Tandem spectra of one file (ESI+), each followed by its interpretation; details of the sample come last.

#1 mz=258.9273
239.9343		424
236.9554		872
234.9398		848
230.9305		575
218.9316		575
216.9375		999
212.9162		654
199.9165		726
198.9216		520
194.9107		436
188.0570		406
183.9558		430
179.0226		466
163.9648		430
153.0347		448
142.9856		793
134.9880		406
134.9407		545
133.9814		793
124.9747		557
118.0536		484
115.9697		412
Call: Reads as inorganic or metal-containing ion. Retention 2.0 min.

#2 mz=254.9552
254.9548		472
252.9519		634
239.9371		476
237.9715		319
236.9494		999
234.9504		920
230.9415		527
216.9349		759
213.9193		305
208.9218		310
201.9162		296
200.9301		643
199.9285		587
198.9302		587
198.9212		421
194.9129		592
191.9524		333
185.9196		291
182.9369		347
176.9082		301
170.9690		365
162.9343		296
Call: Reads as inorganic or metal-containing ion. Retention 1.8 min.

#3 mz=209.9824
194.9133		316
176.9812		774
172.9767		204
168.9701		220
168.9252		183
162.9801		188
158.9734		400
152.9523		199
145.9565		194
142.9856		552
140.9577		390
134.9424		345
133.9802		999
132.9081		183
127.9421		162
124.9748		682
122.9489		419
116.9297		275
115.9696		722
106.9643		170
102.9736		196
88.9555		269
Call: Reads as inorganic or metal-containing ion. Retention 1.8 min.

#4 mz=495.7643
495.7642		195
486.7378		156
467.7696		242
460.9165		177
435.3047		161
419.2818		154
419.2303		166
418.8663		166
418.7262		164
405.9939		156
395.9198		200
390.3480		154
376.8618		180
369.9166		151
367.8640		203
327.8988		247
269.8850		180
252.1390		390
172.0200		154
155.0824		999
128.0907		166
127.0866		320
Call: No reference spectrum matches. No confident formula. Losses from the precursor: CO to 467.7696. Retention 1.9 min.

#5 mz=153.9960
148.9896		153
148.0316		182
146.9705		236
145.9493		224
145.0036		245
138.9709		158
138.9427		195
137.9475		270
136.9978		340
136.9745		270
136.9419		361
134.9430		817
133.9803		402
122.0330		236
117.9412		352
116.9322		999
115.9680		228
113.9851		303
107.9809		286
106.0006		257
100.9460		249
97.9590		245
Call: Reads as inorganic or metal-containing ion. Retention 1.9 min.

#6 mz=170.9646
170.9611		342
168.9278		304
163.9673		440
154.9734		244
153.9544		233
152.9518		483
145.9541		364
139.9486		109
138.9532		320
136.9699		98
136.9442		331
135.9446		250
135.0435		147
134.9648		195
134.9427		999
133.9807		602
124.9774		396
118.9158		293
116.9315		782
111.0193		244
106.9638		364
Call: Reads as inorganic or metal-containing ion. Retention 1.7 min.

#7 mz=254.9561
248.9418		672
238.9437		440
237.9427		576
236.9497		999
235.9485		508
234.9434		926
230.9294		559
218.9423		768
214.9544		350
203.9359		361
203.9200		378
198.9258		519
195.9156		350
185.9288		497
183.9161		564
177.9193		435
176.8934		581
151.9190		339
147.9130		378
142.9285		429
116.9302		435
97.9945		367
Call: Reads as inorganic or metal-containing ion. Retention 1.8 min.

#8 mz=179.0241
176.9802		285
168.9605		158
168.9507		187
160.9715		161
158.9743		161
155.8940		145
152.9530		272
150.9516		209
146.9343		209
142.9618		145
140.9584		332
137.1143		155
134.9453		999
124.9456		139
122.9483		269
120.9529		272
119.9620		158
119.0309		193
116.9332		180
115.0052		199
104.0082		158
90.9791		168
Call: Reads as inorganic or metal-containing ion. Retention 1.9 min.

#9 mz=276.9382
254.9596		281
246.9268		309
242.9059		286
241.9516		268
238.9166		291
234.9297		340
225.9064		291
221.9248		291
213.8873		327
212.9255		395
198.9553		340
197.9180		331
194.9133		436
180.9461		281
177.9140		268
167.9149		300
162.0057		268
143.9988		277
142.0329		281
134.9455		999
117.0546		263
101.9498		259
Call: Reads as inorganic or metal-containing ion. Retention 1.7 min.

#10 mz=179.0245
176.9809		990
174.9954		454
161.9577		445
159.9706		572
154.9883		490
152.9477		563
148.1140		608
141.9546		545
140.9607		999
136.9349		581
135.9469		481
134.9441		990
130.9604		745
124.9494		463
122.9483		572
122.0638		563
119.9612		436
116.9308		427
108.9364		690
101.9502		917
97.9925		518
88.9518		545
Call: Reads as inorganic or metal-containing ion. Retention 1.7 min.

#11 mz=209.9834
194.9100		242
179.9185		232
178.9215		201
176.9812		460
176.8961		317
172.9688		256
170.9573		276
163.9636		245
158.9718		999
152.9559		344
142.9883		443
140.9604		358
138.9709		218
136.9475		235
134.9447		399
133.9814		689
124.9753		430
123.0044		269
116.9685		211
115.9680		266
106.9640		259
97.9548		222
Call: Reads as inorganic or metal-containing ion. Retention 1.8 min.

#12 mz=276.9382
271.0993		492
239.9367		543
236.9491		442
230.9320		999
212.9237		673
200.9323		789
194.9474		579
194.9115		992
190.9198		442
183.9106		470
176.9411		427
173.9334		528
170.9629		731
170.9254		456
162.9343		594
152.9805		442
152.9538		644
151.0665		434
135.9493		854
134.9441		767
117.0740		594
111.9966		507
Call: Ion formula probably C6H7NaO5PS2+. Retention 1.7 min.

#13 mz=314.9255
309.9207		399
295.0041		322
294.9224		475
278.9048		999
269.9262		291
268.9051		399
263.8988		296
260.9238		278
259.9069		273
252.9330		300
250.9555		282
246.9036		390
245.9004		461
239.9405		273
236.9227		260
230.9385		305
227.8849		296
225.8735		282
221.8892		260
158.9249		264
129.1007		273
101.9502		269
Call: Reads as inorganic or metal-containing ion. Retention 1.8 min.

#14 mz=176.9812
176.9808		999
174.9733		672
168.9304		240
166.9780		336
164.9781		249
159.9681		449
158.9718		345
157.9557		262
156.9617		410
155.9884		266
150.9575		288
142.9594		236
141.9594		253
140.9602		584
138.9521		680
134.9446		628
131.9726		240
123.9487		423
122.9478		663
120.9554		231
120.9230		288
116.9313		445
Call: Reads as inorganic or metal-containing ion. Retention 1.7 min.

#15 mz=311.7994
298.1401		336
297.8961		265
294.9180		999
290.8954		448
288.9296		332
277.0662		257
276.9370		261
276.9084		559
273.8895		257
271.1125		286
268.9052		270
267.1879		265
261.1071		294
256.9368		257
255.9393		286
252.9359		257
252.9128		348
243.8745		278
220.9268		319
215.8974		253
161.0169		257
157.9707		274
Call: Reads as inorganic or metal-containing ion. Retention 1.9 min.

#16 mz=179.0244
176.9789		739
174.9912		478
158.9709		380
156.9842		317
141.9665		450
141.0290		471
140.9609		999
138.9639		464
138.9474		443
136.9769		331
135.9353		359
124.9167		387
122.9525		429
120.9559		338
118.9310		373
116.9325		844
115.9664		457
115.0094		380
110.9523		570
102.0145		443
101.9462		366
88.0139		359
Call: Reads as inorganic or metal-containing ion. Retention 1.9 min.

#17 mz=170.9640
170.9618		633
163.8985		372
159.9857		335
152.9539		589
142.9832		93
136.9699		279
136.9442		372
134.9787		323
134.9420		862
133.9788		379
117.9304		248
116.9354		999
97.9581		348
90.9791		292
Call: Reads as inorganic or metal-containing ion. Retention 1.7 min.

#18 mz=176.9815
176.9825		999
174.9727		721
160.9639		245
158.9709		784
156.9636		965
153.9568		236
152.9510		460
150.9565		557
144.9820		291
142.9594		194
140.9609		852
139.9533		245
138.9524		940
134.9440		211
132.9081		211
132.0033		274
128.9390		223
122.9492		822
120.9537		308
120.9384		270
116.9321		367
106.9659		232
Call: Reads as inorganic or metal-containing ion. Retention 1.8 min.

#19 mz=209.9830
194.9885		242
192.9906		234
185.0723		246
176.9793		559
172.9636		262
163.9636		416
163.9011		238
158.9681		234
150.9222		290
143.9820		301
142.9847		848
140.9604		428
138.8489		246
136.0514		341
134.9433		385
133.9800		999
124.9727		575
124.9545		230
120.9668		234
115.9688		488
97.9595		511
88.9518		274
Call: Reads as inorganic or metal-containing ion. Retention 1.7 min.

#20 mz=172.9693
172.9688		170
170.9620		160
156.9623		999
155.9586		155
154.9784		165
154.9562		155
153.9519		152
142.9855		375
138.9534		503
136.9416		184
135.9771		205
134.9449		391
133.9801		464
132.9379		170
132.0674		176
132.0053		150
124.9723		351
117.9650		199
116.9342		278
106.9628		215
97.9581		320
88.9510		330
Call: Reads as inorganic or metal-containing ion. Retention 1.7 min.

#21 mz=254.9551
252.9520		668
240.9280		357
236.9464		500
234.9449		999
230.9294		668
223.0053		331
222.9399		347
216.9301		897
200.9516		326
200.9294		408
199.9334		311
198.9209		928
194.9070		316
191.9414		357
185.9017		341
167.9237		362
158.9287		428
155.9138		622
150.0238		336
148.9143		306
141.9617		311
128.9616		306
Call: Reads as inorganic or metal-containing ion. Retention 1.7 min.

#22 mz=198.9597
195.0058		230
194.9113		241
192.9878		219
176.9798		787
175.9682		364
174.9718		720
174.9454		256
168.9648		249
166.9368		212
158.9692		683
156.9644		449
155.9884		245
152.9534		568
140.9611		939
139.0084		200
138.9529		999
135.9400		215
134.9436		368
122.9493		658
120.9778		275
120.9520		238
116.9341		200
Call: Reads as inorganic or metal-containing ion. Retention 1.9 min.

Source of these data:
Sample origin: Homo sapiens
Acquired on: maXis
Preparation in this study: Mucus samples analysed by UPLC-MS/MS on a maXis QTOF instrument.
Run details: material: lung mucus (sputum)
Data set: CF sinusitis samples
MassIVE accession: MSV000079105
